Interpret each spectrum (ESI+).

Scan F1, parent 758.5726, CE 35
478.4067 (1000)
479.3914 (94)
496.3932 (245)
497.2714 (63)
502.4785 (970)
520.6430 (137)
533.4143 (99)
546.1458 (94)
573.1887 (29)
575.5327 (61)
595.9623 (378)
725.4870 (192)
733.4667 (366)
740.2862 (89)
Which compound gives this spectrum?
Ion formula probably C42H81NO8P+. A better scan would help confirm this. Retention 2329 s.

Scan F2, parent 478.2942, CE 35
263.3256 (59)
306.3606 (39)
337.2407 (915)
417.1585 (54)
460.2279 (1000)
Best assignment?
Ion formula probably C23H45NO7P+. A better scan would help confirm this. Some main peaks are unassigned, so the spectrum may be mixed. Retention 2273 s.

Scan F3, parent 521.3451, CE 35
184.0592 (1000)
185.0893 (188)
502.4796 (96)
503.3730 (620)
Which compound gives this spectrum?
A weak lead: LPC 18:2, C26H50NO7P, [M+H]+. The selected precursor is its M+1 isotope peak. Retention 2329 s.

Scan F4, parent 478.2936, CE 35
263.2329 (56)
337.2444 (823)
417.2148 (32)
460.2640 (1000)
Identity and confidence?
Ion formula probably C23H45NO7P+. A better scan would help confirm this. Some main peaks are unassigned, so the spectrum may be mixed. Retention 2267 s.

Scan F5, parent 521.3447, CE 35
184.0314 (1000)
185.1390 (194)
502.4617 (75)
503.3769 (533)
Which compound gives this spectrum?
A weak lead: LPC 18:2, C26H50NO7P, [M+H]+. The selected precursor is its M+1 isotope peak. Retention 2326 s.

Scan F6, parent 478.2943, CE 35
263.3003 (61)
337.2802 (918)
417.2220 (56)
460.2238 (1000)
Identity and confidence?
Ion formula probably C23H45NO7P+. A better scan would help confirm this. Some main peaks are unassigned, so the spectrum may be mixed. Retention 2264 s.

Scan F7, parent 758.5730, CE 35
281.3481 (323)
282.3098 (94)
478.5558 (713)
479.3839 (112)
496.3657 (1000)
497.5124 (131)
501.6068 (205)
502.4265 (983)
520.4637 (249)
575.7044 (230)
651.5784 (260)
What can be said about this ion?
Ion formula probably C42H81NO8P+. A better scan would help confirm this. Retention 2199 s.

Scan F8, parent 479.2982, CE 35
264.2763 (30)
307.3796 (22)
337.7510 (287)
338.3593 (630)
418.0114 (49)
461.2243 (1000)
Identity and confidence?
Ion formula probably C23H45NO7P+. The selected precursor is its M+1 isotope peak. Retention 2270 s.

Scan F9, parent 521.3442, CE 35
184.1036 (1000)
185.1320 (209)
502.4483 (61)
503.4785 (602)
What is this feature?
Ion formula probably C26H51NO7P+. The selected precursor is its M+1 isotope peak. Retention 2324 s.

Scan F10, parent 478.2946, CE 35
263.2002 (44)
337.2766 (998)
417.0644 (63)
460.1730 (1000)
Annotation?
Ion formula probably C23H45NO7P+. A better scan would help confirm this. Some main peaks are unassigned, so the spectrum may be mixed. Retention 2277 s.

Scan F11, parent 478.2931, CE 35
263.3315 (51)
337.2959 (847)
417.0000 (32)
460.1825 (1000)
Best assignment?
Ion formula probably C23H45NO7P+. A better scan would help confirm this. Some main peaks are unassigned, so the spectrum may be mixed. Retention 2265 s.

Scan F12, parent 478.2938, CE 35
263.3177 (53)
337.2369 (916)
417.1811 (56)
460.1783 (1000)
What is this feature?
Ion formula probably C23H45NO7P+. A better scan would help confirm this. Some main peaks are unassigned, so the spectrum may be mixed. Retention 2275 s.

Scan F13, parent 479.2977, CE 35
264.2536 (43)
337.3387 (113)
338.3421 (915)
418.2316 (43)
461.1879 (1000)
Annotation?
Ion formula probably C23H45NO7P+. The selected precursor is its M+1 isotope peak. Retention 2269 s.

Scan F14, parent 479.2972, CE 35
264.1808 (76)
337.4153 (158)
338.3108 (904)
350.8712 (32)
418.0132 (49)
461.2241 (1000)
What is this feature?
Ion formula probably C23H45NO7P+. The selected precursor is its M+1 isotope peak. Retention 2276 s.

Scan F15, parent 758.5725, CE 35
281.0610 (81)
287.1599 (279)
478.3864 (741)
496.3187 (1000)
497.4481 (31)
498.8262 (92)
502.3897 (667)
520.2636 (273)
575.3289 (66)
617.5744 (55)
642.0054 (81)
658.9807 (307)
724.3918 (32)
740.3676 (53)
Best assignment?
Ion formula probably C42H81NO8P+. A better scan would help confirm this. Retention 2327 s.

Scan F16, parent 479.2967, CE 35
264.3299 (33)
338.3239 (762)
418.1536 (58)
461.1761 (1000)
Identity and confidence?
Ion formula probably C23H45NO7P+. The selected precursor is its M+1 isotope peak. Retention 2266 s.

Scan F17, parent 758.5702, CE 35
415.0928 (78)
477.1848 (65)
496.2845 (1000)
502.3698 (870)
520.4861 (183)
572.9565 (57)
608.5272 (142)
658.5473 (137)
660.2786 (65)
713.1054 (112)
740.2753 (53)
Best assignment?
Ion formula probably C42H81NO8P+. A better scan would help confirm this. Retention 2202 s.

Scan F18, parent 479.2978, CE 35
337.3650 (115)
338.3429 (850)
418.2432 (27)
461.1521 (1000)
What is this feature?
Ion formula probably C23H45NO7P+. The selected precursor is its M+1 isotope peak. Retention 2274 s.

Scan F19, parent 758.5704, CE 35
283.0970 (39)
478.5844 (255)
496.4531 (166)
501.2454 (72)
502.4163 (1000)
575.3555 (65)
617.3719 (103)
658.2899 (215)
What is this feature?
Ion formula probably C42H81NO8P+. Retention 2240 s.

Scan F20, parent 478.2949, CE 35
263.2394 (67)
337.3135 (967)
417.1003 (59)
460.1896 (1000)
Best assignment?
Ion formula probably C23H45NO7P+. A better scan would help confirm this. Some main peaks are unassigned, so the spectrum may be mixed. Retention 2270 s.

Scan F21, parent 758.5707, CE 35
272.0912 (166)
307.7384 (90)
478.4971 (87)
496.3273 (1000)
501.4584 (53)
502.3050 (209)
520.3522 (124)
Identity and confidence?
Ion formula probably C42H81NO8P+. Retention 2317 s.

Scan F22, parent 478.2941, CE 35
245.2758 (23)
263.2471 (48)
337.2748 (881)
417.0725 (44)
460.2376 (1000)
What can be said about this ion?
Ion formula probably C23H45NO7P+. Some main peaks are unassigned, so the spectrum may be mixed. Retention 2271 s.

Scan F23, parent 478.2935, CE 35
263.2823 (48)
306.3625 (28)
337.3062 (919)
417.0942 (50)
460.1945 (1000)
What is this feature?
Ion formula probably C23H45NO7P+. A better scan would help confirm this. Some main peaks are unassigned, so the spectrum may be mixed. Retention 2262 s.

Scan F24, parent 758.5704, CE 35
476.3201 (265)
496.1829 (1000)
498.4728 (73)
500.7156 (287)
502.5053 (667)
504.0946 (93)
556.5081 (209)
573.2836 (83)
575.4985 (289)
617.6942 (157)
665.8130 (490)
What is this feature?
Ion formula probably C42H81NO8P+. Some main peaks are unassigned, so the spectrum may be mixed. Retention 2294 s.

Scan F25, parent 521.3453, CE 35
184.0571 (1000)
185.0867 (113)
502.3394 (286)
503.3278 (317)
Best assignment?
Ion formula probably C26H51NO7P+. The selected precursor is its M+1 isotope peak. Retention 2321 s.

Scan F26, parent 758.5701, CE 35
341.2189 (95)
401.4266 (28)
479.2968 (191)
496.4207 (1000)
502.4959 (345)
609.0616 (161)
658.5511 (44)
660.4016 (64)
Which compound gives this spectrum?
Ion formula probably C42H81NO8P+. A better scan would help confirm this. Retention 2200 s.

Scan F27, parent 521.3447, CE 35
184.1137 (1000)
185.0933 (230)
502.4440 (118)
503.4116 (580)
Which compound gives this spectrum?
Ion formula probably C26H51NO7P+. The selected precursor is its M+1 isotope peak. Retention 2323 s.

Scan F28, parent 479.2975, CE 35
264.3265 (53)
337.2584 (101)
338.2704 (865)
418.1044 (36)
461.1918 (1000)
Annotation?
Ion formula probably C23H45NO7P+. The selected precursor is its M+1 isotope peak. Retention 2272 s.

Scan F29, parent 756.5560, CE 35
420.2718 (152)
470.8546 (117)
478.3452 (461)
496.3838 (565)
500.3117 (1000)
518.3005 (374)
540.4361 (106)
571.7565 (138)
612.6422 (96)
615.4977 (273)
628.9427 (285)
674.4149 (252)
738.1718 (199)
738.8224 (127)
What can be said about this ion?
A weak lead: PC 34:3, C42H78NO8P, [M+H]+. Retention 2214 s.
Peak assignments: 478.3452 C28H49NO3P+ | 500.3117 C26H47NO6P+ | 540.4361 C28H63NO6P+ | 615.4977 C39H67O5+ (C3H12NO3P lost)

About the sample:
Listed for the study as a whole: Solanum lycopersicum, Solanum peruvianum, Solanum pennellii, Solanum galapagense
Instrument: LTQ-FT (Thermo Fisher Scientific)
Sample: cultivar: LA1589; tissue: fruit; organism: Solanum pimpinellifolium
Study: Comparison of fruit metabolites among tomato varieties 2
Accession: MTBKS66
